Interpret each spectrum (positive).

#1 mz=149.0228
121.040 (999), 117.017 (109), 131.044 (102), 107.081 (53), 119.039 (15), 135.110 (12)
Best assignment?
Tentative composition C8H5O3+. A better scan would help confirm this. Much of the strong signal is not assigned to this ion. It comes off at 0.7 min.

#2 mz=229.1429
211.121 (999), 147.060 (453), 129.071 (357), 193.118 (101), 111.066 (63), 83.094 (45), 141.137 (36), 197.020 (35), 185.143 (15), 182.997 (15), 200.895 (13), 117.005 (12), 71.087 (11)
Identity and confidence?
Composition C12H21O4+; not identified further. A better scan would help confirm this. Much of the strong signal is not assigned to this ion. It comes off at 0.8 min.

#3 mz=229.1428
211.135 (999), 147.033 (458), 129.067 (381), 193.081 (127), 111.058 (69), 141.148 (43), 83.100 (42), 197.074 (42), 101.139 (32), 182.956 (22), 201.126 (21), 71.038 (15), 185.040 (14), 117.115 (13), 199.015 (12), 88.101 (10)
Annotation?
Tentative composition C12H21O4+. A better scan would help confirm this. It comes off at 0.8 min.

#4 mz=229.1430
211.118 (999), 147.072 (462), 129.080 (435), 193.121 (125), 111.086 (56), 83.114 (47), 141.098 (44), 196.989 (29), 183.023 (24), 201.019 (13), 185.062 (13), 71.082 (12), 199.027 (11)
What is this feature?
Composition C12H21O4+; not identified further. A better scan would help confirm this. Much of the strong signal is not assigned to this ion. It comes off at 0.8 min.

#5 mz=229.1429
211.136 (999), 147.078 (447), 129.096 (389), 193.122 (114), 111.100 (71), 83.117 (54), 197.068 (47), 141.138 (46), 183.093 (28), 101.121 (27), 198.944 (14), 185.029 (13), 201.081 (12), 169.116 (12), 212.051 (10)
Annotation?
Tentative composition C12H21O4+. It comes off at 0.8 min.

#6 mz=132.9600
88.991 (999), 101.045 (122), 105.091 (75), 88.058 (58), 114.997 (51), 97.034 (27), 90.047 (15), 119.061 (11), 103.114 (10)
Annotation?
Likely inorganic or metal-containing ion. A better scan would help confirm this. Confidence 0.78. It comes off at 0.7 min.

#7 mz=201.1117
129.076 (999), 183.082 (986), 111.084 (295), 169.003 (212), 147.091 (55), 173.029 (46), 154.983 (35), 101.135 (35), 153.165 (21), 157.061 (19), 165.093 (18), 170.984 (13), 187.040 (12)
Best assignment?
Tentative composition C10H17O4+. A better scan would help confirm this. Much of the strong signal is not assigned to this ion. It comes off at 0.8 min.

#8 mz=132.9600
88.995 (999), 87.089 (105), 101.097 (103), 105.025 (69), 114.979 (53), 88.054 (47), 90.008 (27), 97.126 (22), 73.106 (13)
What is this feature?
Likely inorganic or metal-containing ion. A better scan would help confirm this. Confidence 0.78. It comes off at 0.8 min.

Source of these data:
Organism or sample type: Homo sapiens
Acquired on: LTQ Orbitrap Velos (Thermo Scientific)
Run details: material: maternal plasma
Study: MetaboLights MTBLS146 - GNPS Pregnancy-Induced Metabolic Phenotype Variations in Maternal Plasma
Tags: Homo sapiens
